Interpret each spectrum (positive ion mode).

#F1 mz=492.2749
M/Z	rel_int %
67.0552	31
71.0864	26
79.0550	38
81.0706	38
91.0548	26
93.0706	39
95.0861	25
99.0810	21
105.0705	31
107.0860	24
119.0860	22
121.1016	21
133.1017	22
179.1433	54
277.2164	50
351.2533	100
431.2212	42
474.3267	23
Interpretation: A weak lead: LPE 18:3;O, C23H42NO8P, [M+H]+. CE 27.5.
Peaks:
- 431.2212 C21H36O7P+
- 351.2533 C21H35O4+
- 277.2164 C18H29O2+
- 179.1433 C12H19O+
- 133.1017 C10H13+
- 121.1016 C9H13+
- 119.0860 C9H11+
- 107.0860 C8H11+
- 105.0705 C8H9+
- 99.0810 C6H11O+
- 95.0861 C7H11+
- 93.0706 C7H9+
- 91.0548 C7H7+
- 81.0706 C6H9+
- 79.0550 C6H7+
- 71.0864 C5H11+
- 67.0552 C5H7+

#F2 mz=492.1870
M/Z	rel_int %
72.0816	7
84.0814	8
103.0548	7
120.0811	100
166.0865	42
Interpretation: Small ions: 120.0811 C8H10N+, 103.0548 C8H7+, 84.0814 C5H10N+. CE 27.5.

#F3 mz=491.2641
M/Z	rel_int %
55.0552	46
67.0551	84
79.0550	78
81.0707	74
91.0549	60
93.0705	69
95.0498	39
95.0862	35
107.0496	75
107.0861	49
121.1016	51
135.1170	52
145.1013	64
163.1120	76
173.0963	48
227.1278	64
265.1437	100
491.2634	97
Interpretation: Small ions: 163.1120 C11H15O+, 145.1013 C11H13+, 135.1170 C10H15+, 121.1016 C9H13+, 107.0861 C8H11+, 107.0496 C7H7O+, 95.0862 C7H11+, 95.0498 C6H7O+, 93.0705 C7H9+, 91.0549 C7H7+, 81.0707 C6H9+, 79.0550 C6H7+. CE 27.5.

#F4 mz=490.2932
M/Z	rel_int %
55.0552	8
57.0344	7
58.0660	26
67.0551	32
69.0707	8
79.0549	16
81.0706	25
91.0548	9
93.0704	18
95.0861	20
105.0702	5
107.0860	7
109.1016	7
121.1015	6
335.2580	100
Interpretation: Likely formula C24H44NO7P ([M+H]+, ion C24H45NO7P+). CE 27.5.
Structure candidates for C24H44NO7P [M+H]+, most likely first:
- CCC=CCC=CCC=CCCCCCCCC(=O)OCC(O)COP(=O)(O)OCCNC (in silico) (11%)
- CCC=CCC=CCC=CCCCCCCCC(=O)OC(CO)COP(=O)(O)OCCNC (in silico) (5%)
- not listed (84%)
Peaks:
- 335.2580 C21H35O3+
- 121.1015 C9H13+
- 109.1016 C8H13+
- 107.0860 C8H11+
- 105.0702 C8H9+
- 95.0861 C7H11+
- 93.0704 C7H9+
- 91.0548 C7H7+
- 81.0706 C6H9+
- 79.0549 C6H7+
- 69.0707 C5H9+
- 67.0551 C5H7+
- 58.0660 C3H8N+
- 57.0344 C3H5O+
- 55.0552 C4H7+

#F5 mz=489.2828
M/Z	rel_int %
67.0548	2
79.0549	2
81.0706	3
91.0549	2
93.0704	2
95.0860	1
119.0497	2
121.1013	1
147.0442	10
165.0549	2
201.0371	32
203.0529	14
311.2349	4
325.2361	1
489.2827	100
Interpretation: Best ion formula, uncertain: C26H42NaO7+. Class: Prenol lipids. CE 27.5.
Peaks:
- 489.2827 C26H42NaO7+ precursor
- 325.2361 C17H34NaO4+
- 311.2349 C20H32NaO+
- 203.0529 C6H12NaO6+
- 201.0371 C6H10NaO6+
- 165.0549 C9H9O3+
- 147.0442 C9H7O2+
- 121.1013 C9H13+
- 119.0497 C8H7O+
- 95.0860 C7H11+
- 93.0704 C7H9+
- 91.0549 C7H7+
- 81.0706 C6H9+
- 79.0549 C6H7+
- 67.0548 C5H7+

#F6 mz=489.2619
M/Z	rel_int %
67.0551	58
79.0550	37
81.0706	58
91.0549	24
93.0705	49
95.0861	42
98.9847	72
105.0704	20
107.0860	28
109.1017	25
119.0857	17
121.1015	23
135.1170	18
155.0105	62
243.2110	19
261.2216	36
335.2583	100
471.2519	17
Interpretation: Best ion formula, uncertain: C24H42O8P+. CE 27.5.
Peaks:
- 471.2519 C24H40O7P+
- 335.2583 C21H35O3+
- 261.2216 C18H29O+
- 243.2110 C18H27+
- 155.0105 C3H8O5P+
- 135.1170 C10H15+
- 121.1015 C9H13+
- 119.0857 C9H11+
- 109.1017 C8H13+
- 107.0860 C8H11+
- 105.0704 C8H9+
- 98.9847 H4O4P+
- 95.0861 C7H11+
- 93.0705 C7H9+
- 91.0549 C7H7+
- 81.0706 C6H9+
- 79.0550 C6H7+
- 67.0551 C5H7+

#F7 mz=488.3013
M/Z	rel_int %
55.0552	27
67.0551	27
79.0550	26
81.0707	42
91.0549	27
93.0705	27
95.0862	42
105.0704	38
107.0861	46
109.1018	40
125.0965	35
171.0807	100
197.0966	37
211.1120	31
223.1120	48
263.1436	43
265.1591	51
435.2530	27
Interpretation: Best ion formula, uncertain: C28H42NO6+. CE 27.5.
Peaks:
- 435.2530 C28H35O4+
- 265.1591 C19H21O+
- 263.1436 C19H19O+
- 223.1120 C16H15O+
- 211.1120 C15H15O+
- 197.0966 C14H13O+
- 171.0807 C12H11O+
- 125.0965 C8H13O+
- 109.1018 C8H13+
- 107.0861 C8H11+
- 105.0704 C8H9+
- 95.0862 C7H11+
- 93.0705 C7H9+
- 91.0549 C7H7+
- 81.0707 C6H9+
- 79.0550 C6H7+
- 67.0551 C5H7+
- 55.0552 C4H7+

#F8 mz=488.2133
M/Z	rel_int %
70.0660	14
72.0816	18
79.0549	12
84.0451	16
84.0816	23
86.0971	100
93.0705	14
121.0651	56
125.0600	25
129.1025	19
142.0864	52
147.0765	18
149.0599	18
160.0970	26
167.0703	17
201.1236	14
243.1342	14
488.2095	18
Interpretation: Best ion formula, uncertain: C22H34NO11+. CE 27.5.
Peaks:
- 488.2095 C22H34NO11+ precursor
- 167.0703 C9H11O3+
- 160.0970 C7H14NO3+
- 149.0599 C9H9O2+
- 142.0864 C7H12NO2+
- 125.0600 C7H9O2+
- 121.0651 C8H9O+
- 93.0705 C7H9+
- 86.0971 C5H12N+
- 84.0816 C5H10N+
- 84.0451 C4H6NO+
- 79.0549 C6H7+
- 72.0816 C4H10N+
- 70.0660 C4H8N+

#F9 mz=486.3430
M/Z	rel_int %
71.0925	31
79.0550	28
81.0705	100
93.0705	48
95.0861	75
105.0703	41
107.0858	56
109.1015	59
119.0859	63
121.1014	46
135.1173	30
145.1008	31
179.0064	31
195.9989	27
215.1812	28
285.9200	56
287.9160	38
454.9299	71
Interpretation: Best ion formula, uncertain: C26H48NO7+. CE 27.5.
Peaks:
- 145.1008 C11H13+
- 135.1173 C10H15+
- 121.1014 C9H13+
- 119.0859 C9H11+
- 109.1015 C8H13+
- 107.0858 C8H11+
- 105.0703 C8H9+
- 95.0861 C7H11+
- 93.0705 C7H9+
- 81.0705 C6H9+
- 79.0550 C6H7+

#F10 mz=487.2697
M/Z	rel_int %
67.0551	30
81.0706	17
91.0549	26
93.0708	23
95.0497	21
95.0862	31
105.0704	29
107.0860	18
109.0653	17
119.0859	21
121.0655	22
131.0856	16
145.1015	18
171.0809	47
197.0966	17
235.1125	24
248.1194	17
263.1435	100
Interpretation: Likely formula C28H38O7 ([M+H]+, ion C28H39O7+). CE 27.5.
Peaks:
- 263.1435 C19H19O+
- 248.1194 C18H16O+•
- 235.1125 C17H15O+
- 197.0966 C14H13O+
- 171.0809 C12H11O+
- 145.1015 C11H13+
- 131.0856 C10H11+
- 121.0655 C8H9O+
- 119.0859 C9H11+
- 109.0653 C7H9O+
- 107.0860 C8H11+
- 105.0704 C8H9+
- 95.0862 C7H11+
- 95.0497 C6H7O+
- 93.0708 C7H9+
- 91.0549 C7H7+
- 81.0706 C6H9+
- 67.0551 C5H7+

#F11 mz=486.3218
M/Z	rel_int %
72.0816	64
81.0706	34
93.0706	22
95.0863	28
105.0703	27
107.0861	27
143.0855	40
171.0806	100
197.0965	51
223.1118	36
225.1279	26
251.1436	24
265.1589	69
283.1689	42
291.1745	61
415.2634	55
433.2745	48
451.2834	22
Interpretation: Best ion formula, uncertain: C29H44NO5+. CE 27.5.
Peaks:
- 433.2745 C29H37O3+
- 415.2634 C29H35O2+
- 265.1589 C19H21O+
- 251.1436 C18H19O+
- 225.1279 C16H17O+
- 223.1118 C16H15O+
- 197.0965 C14H13O+
- 171.0806 C12H11O+
- 143.0855 C11H11+
- 107.0861 C8H11+
- 105.0703 C8H9+
- 95.0863 C7H11+
- 93.0706 C7H9+
- 81.0706 C6H9+
- 72.0816 C4H10N+

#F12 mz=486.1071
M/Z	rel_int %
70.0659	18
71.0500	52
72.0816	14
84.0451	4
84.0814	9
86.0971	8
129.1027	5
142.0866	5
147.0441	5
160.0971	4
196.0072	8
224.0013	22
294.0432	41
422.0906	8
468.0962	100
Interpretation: Small ions: 142.0866 C7H12NO2+, 129.1027 C6H13N2O+, 86.0971 C5H12N+, 84.0814 C5H10N+, 72.0816 C4H10N+. CE 27.5.

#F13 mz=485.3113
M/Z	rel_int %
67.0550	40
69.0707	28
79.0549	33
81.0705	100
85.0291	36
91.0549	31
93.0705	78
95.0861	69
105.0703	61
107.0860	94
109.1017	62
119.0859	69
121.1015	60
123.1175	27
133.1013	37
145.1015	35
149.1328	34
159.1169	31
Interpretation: Small ions: 159.1169 C12H15+, 149.1328 C11H17+, 145.1015 C11H13+, 133.1013 C10H13+, 123.1175 C9H15+, 121.1015 C9H13+, 119.0859 C9H11+, 109.1017 C8H13+, 107.0860 C8H11+, 105.0703 C8H9+, 95.0861 C7H11+, 93.0705 C7H9+, 91.0549 C7H7+, 85.0291 C4H5O2+, 81.0705 C6H9+, 79.0549 C6H7+, 67.0550 C5H7+. CE 27.5.

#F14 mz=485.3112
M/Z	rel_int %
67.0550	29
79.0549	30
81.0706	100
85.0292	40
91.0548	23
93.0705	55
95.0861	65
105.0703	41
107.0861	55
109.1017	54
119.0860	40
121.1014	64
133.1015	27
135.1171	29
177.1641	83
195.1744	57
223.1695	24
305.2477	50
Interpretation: Mass differences fit C6H12O6 to 305.2477. Small ions: 135.1171 C10H15+, 133.1015 C10H13+, 121.1014 C9H13+, 119.0860 C9H11+, 109.1017 C8H13+, 107.0861 C8H11+, 105.0703 C8H9+, 95.0861 C7H11+, 93.0705 C7H9+, 91.0548 C7H7+, 85.0292 C4H5O2+, 81.0706 C6H9+, 79.0549 C6H7+. CE 27.5.

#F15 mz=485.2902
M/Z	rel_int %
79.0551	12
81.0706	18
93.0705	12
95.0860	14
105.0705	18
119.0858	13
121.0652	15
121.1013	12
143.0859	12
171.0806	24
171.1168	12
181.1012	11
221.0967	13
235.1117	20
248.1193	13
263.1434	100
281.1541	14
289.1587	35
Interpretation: Best ion formula, uncertain: C29H41O6+. CE 27.5.
Peaks:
- 281.1541 C19H21O2+
- 263.1434 C19H19O+
- 235.1117 C17H15O+
- 221.0967 C16H13O+
- 181.1012 C14H13+
- 171.1168 C13H15+
- 171.0806 C12H11O+
- 143.0859 C11H11+
- 121.1013 C9H13+
- 121.0652 C8H9O+
- 119.0858 C9H11+
- 105.0705 C8H9+
- 95.0860 C7H11+
- 93.0705 C7H9+
- 81.0706 C6H9+
- 79.0551 C6H7+

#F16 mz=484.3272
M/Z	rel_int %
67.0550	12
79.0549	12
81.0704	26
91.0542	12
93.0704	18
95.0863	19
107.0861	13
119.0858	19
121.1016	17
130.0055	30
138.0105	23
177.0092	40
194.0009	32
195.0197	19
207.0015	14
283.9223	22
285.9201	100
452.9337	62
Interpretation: Small ions: 121.1016 C9H13+, 119.0858 C9H11+, 107.0861 C8H11+, 95.0863 C7H11+, 93.0704 C7H9+, 91.0542 C7H7+, 81.0704 C6H9+, 79.0549 C6H7+. CE 27.5.

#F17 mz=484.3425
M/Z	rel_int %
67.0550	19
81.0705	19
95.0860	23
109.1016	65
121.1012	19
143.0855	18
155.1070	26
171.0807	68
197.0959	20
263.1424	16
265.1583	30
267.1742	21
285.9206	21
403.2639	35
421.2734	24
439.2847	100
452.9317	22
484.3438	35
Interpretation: Best ion formula, uncertain: C30H46NO4+. CE 27.5.
Peaks:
- 484.3438 C30H46NO4+ precursor
- 439.2847 C28H39O4+
- 403.2639 C28H35O2+
- 267.1742 C19H23O+
- 197.0959 C14H13O+
- 171.0807 C12H11O+
- 155.1070 C9H15O2+
- 143.0855 C11H11+
- 121.1012 C9H13+
- 109.1016 C8H13+
- 95.0860 C7H11+
- 81.0705 C6H9+
- 67.0550 C5H7+

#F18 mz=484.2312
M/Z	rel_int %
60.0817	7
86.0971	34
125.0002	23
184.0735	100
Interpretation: Likely formula C20H38NO10P ([M+H]+, ion C20H39NO10P+). CE 27.5.
Structure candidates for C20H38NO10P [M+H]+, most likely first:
- CCCCCC(=O)OCC(COP(=O)([O-])OCC[N+](C)(C)C)OC(=O)CCCCC(=O)O (in silico) (4%)
- CCCCCCC(=O)OCC(COP(=O)([O-])OCC[N+](C)(C)C)OC(=O)CCCC(=O)O (in silico) (4%)
- CCCCCC(=O)OC(COC(=O)CCCCC(=O)O)COP(=O)([O-])OCC[N+](C)(C)C (in silico) (3%)
- not listed (89%)
Peaks:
- 184.0735 C5H15NO4P+
- 125.0002 C2H6O4P+
- 86.0971 C5H12N+
- 60.0817 C3H10N+

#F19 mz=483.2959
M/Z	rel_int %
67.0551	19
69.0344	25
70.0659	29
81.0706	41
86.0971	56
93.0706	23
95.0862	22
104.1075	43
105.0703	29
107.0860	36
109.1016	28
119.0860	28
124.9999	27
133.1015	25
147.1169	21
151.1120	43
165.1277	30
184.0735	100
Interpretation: Small ions: 165.1277 C11H17O+, 151.1120 C10H15O+, 147.1169 C11H15+, 133.1015 C10H13+, 119.0860 C9H11+, 109.1016 C8H13+, 107.0860 C8H11+, 105.0703 C8H9+, 104.1075 C5H14NO+, 95.0862 C7H11+, 93.0706 C7H9+, 86.0971 C5H12N+, 81.0706 C6H9+. CE 27.5.

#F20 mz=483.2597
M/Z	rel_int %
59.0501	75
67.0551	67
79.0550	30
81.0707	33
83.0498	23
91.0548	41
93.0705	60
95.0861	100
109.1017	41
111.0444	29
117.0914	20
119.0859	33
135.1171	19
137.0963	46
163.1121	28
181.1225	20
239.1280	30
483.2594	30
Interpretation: Small ions: 163.1121 C11H15O+, 137.0963 C9H13O+, 135.1171 C10H15+, 119.0859 C9H11+, 117.0914 C6H13O2+, 111.0444 C6H7O2+, 109.1017 C8H13+, 95.0861 C7H11+, 93.0705 C7H9+, 91.0548 C7H7+, 83.0498 C5H7O+, 81.0707 C6H9+, 79.0550 C6H7+. CE 27.5.

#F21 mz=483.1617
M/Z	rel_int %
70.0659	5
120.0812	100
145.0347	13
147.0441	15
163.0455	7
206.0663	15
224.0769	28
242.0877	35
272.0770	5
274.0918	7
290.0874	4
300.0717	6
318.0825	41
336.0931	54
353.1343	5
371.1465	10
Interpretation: Tentative formulas, best first: C21H27N2O11+ (88% of fragment height). If right, neutral C21H26N2O11, [M+H]+. Assuming C21H27N2O11+: assigned ions: 371.1465 C16H23N2O8+, 353.1343 C16H21N2O7+, 336.0931 C12H18NO10+, 318.0825 C12H16NO9+, 300.0717 C12H14NO8+, 290.0874 C11H16NO8+, 272.0770 C11H14NO7+, 242.0877 C7H16NO8+, 224.0769 C7H14NO7+, 206.0663 C7H12NO6+, 147.0441 C9H7O2+, 120.0812 C8H10N+, 70.0659 C4H8N+. CE 27.5.

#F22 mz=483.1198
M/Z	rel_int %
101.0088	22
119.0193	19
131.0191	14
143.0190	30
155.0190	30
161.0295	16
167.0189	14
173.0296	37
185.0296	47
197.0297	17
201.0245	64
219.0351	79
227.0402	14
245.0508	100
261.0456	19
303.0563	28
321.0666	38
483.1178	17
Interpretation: Mass differences fit C6H10O5 to 321.0666, C6H12O6 to 303.0563. CE 27.5.

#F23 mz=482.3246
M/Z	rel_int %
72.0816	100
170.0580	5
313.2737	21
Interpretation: [M+H]+ of C23H48NO7P; a weak lead is CCCCCCCCCCCCCCCC(=O)OCC(O)COP(=O)(O)OCCN(C)C or something close to it. CE 27.5.
Structure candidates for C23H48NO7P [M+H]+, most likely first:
- CCCCCCCCCCCCCCCC(=O)OCC(O)COP(=O)(O)OCCN(C)C (53%)
- CCCCCCCCCCCCCCCC(=O)OC(CO)COP(=O)(O)OCCN(C)C (in silico) (3%)
- not listed (44%)
Peaks:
- 313.2737 C19H37O3+
- 170.0580 C4H13NO4P+
- 72.0816 C4H10N+

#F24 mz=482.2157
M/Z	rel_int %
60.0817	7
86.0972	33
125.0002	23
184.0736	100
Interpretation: Tentative formulas, best first: C20H37NO10P+ (72% of fragment height); C25H33NNaO7+ (72% of fragment height). Assuming C20H37NO10P+: main product ions: 184.0736 C5H15NO4P+, 125.0002 C2H6O4P+, 86.0972 C5H12N+, 60.0817 C3H10N+. CE 27.5.

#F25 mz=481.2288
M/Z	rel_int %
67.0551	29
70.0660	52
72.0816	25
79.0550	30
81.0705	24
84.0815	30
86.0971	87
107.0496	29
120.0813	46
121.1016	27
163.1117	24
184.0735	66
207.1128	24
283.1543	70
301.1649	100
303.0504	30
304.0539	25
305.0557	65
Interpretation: Mass differences fit C6H12O6 to 301.1649. Small ions: 121.1016 C9H13+, 120.0813 C8H10N+, 107.0496 C7H7O+, 86.0971 C5H12N+, 84.0815 C5H10N+, 81.0705 C6H9+, 79.0550 C6H7+, 72.0816 C4H10N+. CE 27.5.

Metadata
Source given for the study: Lycium chinense
Acquired on: Q Exactive
Study: Reference metabolome of Lycium chinense, several tissues, redundant spectra removed
